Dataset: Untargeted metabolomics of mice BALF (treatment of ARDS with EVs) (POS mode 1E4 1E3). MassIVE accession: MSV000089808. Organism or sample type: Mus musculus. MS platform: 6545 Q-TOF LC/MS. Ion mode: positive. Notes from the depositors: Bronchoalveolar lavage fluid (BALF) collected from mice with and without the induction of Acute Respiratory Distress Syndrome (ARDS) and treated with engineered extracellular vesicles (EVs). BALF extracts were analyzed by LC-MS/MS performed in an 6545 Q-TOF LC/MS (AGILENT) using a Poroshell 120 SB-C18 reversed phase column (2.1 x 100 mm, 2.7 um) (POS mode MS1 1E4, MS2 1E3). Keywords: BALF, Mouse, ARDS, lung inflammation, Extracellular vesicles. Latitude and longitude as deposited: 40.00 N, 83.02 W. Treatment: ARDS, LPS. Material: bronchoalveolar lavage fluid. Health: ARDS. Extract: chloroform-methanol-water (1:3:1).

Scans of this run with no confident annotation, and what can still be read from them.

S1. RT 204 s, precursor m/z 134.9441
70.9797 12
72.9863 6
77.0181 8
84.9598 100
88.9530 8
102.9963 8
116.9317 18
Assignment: Reads as inorganic or metal-containing ion. (p = 0.80)

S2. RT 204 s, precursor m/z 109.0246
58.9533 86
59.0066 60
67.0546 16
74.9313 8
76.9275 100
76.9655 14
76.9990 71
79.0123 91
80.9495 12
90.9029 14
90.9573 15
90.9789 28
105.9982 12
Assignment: Neutral losses: CH4O to 76.9990. No confident formula. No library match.

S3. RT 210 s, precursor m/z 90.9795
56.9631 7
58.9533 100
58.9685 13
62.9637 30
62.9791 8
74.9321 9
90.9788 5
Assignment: Reads as inorganic or metal-containing ion. (p = 0.80)

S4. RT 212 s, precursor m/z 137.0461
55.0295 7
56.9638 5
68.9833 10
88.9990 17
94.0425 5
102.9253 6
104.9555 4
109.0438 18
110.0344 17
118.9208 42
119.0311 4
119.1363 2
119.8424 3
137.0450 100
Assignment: Ion formula probably C5H5N4O+. This spectrum alone may not be enough to confirm it.

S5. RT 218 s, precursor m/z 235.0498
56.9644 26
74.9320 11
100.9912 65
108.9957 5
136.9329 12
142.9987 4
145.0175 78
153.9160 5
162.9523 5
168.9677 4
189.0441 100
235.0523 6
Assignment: Likely calcium adduct ion: CaC7H15O6+. (p = 0.58)

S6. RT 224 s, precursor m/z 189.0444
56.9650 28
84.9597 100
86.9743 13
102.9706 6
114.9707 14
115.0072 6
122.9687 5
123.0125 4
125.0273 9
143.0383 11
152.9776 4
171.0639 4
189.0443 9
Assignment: Likely calcium adduct ion: CaC6H13O4+. (p = 0.72)

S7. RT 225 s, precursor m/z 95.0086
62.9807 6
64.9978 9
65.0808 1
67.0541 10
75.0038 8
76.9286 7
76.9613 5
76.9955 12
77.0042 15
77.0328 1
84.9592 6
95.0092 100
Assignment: Neutral losses: CH2O to 64.9978. No confident formula. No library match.

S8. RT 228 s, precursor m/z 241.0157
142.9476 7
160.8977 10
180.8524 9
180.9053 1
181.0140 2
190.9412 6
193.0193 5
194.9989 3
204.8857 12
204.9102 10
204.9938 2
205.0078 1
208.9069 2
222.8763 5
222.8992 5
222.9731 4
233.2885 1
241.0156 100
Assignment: Reads as inorganic or metal-containing ion. (p = 0.65)

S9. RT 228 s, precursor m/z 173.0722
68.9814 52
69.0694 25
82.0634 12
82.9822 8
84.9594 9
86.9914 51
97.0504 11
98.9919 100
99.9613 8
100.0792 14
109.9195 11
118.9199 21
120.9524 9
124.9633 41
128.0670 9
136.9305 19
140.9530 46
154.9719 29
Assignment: No confident formula. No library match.

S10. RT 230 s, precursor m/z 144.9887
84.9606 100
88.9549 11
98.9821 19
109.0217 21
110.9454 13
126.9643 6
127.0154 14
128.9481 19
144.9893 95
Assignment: Reads as inorganic or metal-containing ion. (p = 0.80)

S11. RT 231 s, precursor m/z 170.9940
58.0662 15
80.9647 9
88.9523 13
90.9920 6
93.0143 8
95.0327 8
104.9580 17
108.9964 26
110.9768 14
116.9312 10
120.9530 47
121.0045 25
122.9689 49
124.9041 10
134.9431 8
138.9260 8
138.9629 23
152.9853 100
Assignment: Reads as inorganic or metal-containing ion. (p = 0.80)

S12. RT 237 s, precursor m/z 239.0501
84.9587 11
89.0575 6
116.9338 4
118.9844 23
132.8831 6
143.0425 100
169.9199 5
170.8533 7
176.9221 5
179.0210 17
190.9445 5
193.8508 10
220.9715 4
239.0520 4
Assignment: Reads as inorganic or metal-containing ion. (p = 0.65)

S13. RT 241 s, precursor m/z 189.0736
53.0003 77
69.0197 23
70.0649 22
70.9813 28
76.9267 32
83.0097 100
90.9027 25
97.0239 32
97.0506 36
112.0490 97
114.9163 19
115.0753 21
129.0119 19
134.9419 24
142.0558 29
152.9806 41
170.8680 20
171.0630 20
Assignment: Neutral losses: H2O to 171.0630. No confident formula. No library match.

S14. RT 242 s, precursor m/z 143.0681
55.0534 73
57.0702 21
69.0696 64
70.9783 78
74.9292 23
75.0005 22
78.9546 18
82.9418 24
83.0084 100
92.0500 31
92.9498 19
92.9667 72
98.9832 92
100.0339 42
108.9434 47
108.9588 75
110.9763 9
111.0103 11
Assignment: No confident formula. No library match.

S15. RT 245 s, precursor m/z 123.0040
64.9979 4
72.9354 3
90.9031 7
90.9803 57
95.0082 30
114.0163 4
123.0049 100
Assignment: Reads as inorganic or metal-containing ion. (p = 0.80)

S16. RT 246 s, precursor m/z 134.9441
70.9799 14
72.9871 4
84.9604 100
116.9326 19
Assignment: Reads as inorganic or metal-containing ion. (p = 0.80)

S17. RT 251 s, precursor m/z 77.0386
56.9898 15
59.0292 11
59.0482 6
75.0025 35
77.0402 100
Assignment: Ion formula probably C6H5+. This scan alone may not settle the call.

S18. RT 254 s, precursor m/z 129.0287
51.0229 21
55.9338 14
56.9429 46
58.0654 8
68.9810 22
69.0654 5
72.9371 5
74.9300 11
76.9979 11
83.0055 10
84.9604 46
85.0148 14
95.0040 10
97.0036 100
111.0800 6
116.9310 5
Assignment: Reads as inorganic or metal-containing ion. This scan alone may not settle the call. (p = 0.78)

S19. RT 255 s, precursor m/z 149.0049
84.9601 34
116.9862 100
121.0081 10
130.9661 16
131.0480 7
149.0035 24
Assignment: Reads as inorganic or metal-containing ion. (p = 0.80)

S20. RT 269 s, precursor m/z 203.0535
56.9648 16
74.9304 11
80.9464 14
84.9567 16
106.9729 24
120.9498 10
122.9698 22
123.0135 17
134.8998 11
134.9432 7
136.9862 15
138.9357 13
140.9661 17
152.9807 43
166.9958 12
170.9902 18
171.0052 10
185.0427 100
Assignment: The ion is C6H12NaO6+. This scan alone may not settle the call. Some main peaks are unassigned, so the spectrum may be mixed.

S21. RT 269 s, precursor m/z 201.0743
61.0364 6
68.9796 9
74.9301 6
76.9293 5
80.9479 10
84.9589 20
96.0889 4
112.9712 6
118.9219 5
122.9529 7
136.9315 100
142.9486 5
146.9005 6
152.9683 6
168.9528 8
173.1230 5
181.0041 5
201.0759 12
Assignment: Reads as inorganic or metal-containing ion. (p = 0.80)

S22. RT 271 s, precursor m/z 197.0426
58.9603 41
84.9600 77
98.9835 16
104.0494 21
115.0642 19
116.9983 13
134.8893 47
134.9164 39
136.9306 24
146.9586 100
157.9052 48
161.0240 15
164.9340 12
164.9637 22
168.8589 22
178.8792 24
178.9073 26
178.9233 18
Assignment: Reads as inorganic or metal-containing ion. (p = 0.65)

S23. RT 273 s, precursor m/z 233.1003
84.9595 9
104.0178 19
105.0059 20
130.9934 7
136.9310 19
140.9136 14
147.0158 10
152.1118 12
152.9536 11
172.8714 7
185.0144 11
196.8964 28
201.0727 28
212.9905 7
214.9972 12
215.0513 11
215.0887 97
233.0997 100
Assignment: Neutral losses: H2O to 215.0887, CH4O to 201.0727. Candidate ion formulas, none certain: C14H17OS+ (score 0.09, explains 20%). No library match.

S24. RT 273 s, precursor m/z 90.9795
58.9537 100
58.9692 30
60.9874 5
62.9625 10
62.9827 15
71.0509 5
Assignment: Reads as inorganic or metal-containing ion. (p = 0.80)

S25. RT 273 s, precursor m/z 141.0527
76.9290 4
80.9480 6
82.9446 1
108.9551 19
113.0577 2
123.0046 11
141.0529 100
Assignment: Ion formula probably C5H10NaO3+.
